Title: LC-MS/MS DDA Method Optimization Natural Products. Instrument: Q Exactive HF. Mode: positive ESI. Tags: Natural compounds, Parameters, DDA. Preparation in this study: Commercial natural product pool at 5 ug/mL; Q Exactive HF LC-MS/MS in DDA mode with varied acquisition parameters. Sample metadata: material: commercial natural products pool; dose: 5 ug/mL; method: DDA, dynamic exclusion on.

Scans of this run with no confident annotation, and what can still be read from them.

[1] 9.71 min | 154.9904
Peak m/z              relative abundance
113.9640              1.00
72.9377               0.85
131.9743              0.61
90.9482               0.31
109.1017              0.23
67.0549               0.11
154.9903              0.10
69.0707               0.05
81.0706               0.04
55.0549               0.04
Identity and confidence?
Likely inorganic or metal-containing ion. Estimated probability 0.80.

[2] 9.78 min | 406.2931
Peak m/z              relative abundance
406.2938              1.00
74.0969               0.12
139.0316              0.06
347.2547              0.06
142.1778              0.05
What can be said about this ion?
Tentative composition C22H41NNaO4+.

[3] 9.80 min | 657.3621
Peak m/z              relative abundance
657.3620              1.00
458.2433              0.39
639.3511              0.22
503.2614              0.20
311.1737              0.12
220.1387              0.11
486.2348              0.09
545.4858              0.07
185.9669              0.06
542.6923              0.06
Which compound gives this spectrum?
Tentatively CC(=O)NC(CCc1ccccc1)C(=O)NC(CC(C)C)C(=O)NC(Cc1ccccc1)C(=O)NC(CC(C)C)C(=O)C1(C)CO1 or a related isomer (C36H50N4O6, [M+Na]+). Likely class: Polypeptides. Estimated probability 0.61.
Peaks:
- 311.1737 = C17H24N2NaO2+
- 639.3511 = C36H48N4NaO5+ (loss of H2O)
- 657.3620 = C36H50N4NaO6+ (precursor)
Possible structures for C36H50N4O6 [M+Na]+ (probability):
- 61% CC(=O)NC(CCc1ccccc1)C(=O)NC(CC(C)C)C(=O)NC(Cc1ccccc1)C(=O)NC(CC(C)C)C(=O)C1(C)CO1
- 39% other

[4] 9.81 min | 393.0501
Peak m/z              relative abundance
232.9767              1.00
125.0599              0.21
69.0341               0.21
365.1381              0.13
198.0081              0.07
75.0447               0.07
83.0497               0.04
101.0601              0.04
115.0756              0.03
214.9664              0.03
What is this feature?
Likely formula C16H18Cl2O7 ([M+H]+, ion C16H19Cl2O7+). Estimated probability 0.87.
Peaks:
- 69.0341 = C4H5O+
- 75.0447 = C3H7O2+
- 125.0599 = C7H9O2+
- 232.9767 = C9H7Cl2O3+
Possible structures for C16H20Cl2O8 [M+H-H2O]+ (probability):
- 9% CCc1c(Cl)c(O)c(Cl)c(O)c1C(=O)OC1C(C)OC(O)C(OC)C1O
- 5% CCc1c(Cl)c(O)c(Cl)c(O)c1C(=O)OC1C(O)C(C)OC(O)C1OC
- 86% other

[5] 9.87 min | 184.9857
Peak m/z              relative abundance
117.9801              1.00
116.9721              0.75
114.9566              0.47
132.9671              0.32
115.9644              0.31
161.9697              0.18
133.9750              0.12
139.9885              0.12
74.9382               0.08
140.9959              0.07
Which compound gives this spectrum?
Likely inorganic or metal-containing ion. Estimated probability 0.80.

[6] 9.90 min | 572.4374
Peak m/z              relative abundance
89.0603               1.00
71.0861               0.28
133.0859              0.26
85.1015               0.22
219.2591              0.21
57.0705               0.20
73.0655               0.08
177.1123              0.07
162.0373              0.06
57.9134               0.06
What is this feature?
Tentatively CCCCCCCCCCOCCOCCOCCOCCOCCOCCOCCOCCOCCO or a related isomer (C28H58O10, [M+NH4]+). Likely class: Organooxygen compounds. Estimated probability 0.51.
Peaks:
- 57.0705 = C4H9+
- 71.0861 = C5H11+
- 73.0655 = C4H9O+
- 85.1015 = C6H13+
- 89.0603 = C4H9O2+
- 133.0859 = C6H13O3+
- 177.1123 = C8H17O4+
Possible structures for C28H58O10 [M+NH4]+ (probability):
- 51% CCCCCCCCCCOCCOCCOCCOCCOCCOCCOCCOCCOCCO
- 4% CC(C)CCCCCCCOCCOCCOCCOCCOCCOCCOCCOCCOCCO
- 45% other

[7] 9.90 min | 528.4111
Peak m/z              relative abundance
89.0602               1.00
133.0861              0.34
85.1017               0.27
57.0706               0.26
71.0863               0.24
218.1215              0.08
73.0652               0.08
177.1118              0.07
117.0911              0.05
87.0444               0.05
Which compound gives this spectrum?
Likely CCCCCCCCCCOCCOCCOCCOCCOCCOCCOCCOCCO or a close isomer (C26H54O9, [M+NH4]+). Likely class: Organooxygen compounds. Estimated probability 0.71.
Peaks:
- 57.0706 = C4H9+
- 71.0863 = C5H11+
- 73.0652 = C4H9O+
- 85.1017 = C6H13+
- 87.0444 = C4H7O2+
- 89.0602 = C4H9O2+
- 117.0911 = C6H13O2+
- 133.0861 = C6H13O3+
- 177.1118 = C8H17O4+
Possible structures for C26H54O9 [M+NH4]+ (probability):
- 71% CCCCCCCCCCOCCOCCOCCOCCOCCOCCOCCOCCO
- 29% other

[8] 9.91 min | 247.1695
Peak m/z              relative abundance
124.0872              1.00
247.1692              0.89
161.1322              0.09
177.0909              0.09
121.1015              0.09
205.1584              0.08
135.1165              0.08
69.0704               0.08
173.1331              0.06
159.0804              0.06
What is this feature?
Tentative composition C16H23O2+.
